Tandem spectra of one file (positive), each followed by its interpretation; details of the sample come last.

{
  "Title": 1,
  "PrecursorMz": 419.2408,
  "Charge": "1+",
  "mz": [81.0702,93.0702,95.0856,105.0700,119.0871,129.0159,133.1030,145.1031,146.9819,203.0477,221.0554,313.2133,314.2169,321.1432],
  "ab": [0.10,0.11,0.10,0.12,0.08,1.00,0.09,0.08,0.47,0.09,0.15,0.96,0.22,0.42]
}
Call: Main product ions: 313.2133 C19H30NaO2+, 129.0159 C3H6NaO4+, 105.0700 C8H9+, 93.0702 C7H9+. Ion formula probably C22H36NaO6+. Confidence 0.68. It comes off at 5.3 min.

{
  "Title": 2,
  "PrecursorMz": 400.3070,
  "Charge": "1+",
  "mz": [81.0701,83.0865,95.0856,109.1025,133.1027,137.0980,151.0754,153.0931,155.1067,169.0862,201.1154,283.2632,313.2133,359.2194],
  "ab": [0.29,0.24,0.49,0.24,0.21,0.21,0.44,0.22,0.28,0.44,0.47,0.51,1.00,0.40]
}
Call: Ion formula probably C22H42NO5+. Confidence 0.68. It comes off at 5.3 min.

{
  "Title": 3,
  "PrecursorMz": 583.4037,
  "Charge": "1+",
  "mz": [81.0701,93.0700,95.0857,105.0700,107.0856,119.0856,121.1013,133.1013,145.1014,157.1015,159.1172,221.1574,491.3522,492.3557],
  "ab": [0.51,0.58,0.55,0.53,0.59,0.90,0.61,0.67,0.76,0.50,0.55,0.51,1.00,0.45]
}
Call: Peaks explained: 491.3522 C33H47O3+, 145.1014 C11H13+, 133.1013 C10H13+, 119.0856 C9H11+. Likely formula C36H54O6 ([M+H]+, ion C36H55O6+). Confidence 0.78. It comes off at 5.4 min.

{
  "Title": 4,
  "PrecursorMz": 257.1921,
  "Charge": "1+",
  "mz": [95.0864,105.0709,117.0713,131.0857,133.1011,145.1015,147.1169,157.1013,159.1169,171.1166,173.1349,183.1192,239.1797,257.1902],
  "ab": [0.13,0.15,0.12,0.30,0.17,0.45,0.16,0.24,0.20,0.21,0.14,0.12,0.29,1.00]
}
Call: Fragments: 239.1797 C18H23+, 145.1015 C11H13+, 131.0857 C10H11+. Ion formula probably C18H25O+. Confidence 0.80. It comes off at 5.5 min.

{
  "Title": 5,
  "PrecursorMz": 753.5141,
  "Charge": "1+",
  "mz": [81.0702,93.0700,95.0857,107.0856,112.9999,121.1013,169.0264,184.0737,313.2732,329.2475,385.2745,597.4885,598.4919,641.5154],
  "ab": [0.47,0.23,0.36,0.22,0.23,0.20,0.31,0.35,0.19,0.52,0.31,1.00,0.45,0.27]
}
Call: By mass alone: 95.0857 C7H11+, 93.0700 C7H9+, 81.0702 C6H9+. Ranked ion formulas (unconfirmed): C40H74NaO11+, score 0.13. It comes off at 5.7 min.

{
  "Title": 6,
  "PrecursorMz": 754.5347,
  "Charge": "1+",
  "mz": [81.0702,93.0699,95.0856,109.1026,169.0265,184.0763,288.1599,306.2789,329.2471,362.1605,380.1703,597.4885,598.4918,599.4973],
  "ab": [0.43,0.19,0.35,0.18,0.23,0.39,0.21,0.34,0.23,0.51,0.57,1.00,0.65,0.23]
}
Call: Main product ions: 329.2471 C22H33O2+, 306.2789 C20H36NO+, 184.0763 C12H10NO+, 169.0265 C4H10O5P+, 95.0856 C7H11+, 81.0702 C6H9+. Ion formula probably C42H77NO8P+. Confidence 0.83. It comes off at 5.8 min.

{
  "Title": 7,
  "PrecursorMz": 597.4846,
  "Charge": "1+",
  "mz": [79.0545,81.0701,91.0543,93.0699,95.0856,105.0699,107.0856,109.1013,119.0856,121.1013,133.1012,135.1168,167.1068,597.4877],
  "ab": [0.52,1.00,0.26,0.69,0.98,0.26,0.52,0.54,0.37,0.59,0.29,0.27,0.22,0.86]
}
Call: Fragment formulas: 121.1013 C9H13+, 109.1013 C8H13+, 95.0856 C7H11+, 93.0699 C7H9+, 81.0701 C6H9+, 79.0545 C6H7+. Ion formula probably C39H65O4+. It comes off at 5.9 min.

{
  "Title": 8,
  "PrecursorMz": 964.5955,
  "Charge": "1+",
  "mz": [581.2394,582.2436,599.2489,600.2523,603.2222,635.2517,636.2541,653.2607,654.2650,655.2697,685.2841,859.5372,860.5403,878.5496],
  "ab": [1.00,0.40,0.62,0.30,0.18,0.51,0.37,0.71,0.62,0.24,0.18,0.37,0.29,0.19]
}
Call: Unknown. It comes off at 6.2 min.

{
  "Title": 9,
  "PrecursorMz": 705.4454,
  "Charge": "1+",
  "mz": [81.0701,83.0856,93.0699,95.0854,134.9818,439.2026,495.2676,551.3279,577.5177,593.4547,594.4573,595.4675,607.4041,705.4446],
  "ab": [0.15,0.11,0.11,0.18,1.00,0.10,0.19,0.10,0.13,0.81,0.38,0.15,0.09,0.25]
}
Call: Main product ions: 595.4675 C37H64NaO4+, 134.9818 CH5NaO4P+, 95.0854 C7H11+, 93.0699 C7H9+, 83.0856 C6H11+, 81.0701 C6H9+. Likely CCC=CCC=CCC=CCCCCCCCC(=O)OC(COC(=O)CCCCCCCC=CCCCCCC)COP(=O)(O)OC or a close isomer (C38H67O8P, [M+Na]+). Likely class: Glycerophospholipids. Confidence 0.89. It comes off at 6.3 min.

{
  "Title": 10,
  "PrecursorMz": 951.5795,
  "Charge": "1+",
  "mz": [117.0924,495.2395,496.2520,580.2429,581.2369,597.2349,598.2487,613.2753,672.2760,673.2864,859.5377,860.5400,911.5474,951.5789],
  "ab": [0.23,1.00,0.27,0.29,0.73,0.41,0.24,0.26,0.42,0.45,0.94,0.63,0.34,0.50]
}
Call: No annotation. It comes off at 6.3 min.

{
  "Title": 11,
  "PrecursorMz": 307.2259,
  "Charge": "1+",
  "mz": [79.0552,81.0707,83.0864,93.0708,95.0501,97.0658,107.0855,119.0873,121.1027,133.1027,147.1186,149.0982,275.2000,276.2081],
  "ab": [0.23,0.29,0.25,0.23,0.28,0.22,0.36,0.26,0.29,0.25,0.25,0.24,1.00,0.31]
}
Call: Neutral losses: CH4O to 275.2000. Ion formula probably C19H31O3+. This scan alone may not settle the call. Confidence 0.89. It comes off at 6.4 min.

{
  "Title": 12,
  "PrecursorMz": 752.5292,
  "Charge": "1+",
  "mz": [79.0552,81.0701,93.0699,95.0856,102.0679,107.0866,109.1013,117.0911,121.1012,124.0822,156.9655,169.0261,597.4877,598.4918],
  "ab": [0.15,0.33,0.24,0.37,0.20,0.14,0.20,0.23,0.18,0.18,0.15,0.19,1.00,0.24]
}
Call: By mass alone: 95.0856 C7H11+, 93.0699 C7H9+, 81.0701 C6H9+. It comes off at 6.6 min.

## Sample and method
Sample origin: Zea mays
Acquired on: Q-Exactive
Preparation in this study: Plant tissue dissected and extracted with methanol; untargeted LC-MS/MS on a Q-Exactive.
Extract: methanol
Treatment: untreated control
Material: corn plant tissue
Project: Corn-Bacillus Interaction V
